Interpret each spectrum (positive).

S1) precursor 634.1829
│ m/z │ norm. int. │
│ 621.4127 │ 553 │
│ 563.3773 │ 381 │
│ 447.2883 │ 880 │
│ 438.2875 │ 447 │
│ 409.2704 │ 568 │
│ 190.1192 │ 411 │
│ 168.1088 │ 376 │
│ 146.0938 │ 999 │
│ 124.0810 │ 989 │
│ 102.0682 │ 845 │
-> No annotation. tR 10.4 min.

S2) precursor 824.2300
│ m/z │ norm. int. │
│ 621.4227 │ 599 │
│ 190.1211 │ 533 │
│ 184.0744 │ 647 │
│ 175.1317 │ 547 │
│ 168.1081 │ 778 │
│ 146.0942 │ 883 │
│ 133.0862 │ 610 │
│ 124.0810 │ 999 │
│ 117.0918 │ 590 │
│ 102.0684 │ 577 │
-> By mass alone: 117.0918 C6H13O2+. tR 10.5 min.

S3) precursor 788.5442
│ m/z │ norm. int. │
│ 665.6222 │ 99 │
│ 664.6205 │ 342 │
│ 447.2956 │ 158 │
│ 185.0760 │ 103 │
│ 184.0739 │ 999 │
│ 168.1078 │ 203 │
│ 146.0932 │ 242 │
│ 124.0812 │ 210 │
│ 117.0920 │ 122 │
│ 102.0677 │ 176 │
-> Best ion formula, uncertain: C42H79NO10P+. Class: Glycerophospholipids. Confidence 0.80. tR 10.3 min.
Assigned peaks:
  184.0739 C5H15NO4P+
  117.0920 C6H13O2+

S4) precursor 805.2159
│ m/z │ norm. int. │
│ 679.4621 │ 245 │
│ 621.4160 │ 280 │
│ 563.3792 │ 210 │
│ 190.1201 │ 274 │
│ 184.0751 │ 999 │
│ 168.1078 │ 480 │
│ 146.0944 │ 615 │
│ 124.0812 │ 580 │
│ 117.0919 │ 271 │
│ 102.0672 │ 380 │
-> By mass alone: 117.0919 C6H13O2+. tR 10.3 min.

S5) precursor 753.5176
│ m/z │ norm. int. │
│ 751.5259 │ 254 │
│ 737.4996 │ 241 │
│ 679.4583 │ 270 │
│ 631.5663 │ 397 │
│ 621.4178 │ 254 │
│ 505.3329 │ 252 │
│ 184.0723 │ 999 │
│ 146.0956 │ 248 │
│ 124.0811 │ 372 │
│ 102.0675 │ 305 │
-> Best ion formula, uncertain: C41H74N2O8P+. Confidence 0.60. tR 10.5 min.
Assigned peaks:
  737.4996 C41H72NO8P+•
  621.4178 C38H58N2O3P+
  505.3329 C29H48NO4P+•
  184.0723 C9H12O4+•

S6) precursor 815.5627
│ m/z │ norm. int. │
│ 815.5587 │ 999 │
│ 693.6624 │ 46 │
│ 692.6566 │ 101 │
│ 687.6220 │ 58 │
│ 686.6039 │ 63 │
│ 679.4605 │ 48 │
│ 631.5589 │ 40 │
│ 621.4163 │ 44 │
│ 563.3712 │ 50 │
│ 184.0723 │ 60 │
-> Not annotated. tR 10.4 min.

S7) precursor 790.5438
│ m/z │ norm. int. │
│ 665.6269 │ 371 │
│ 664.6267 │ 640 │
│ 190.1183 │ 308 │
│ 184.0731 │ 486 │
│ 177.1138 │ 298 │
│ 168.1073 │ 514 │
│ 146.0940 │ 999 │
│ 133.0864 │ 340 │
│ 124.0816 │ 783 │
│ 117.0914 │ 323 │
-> By mass alone: 133.0864 C6H13O3+, 117.0914 C6H13O2+. tR 10.3 min.

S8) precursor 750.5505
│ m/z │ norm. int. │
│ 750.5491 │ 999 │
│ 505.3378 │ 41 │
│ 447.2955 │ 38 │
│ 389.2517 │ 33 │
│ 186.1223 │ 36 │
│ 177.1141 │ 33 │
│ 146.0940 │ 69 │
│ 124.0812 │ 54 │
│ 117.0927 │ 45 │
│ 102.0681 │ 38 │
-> No confident match or formula. tR 10.2 min.

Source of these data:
Source given for the study: food metagenome
MS platform: maXis
Preparation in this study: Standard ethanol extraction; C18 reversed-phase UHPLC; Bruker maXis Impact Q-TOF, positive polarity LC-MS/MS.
Extract: ethanol
Method: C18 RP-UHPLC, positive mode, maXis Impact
Material: mushroom
Treatment: cooked
Dataset: GFOP - Food - Plate12 fruit vegetable
MassIVE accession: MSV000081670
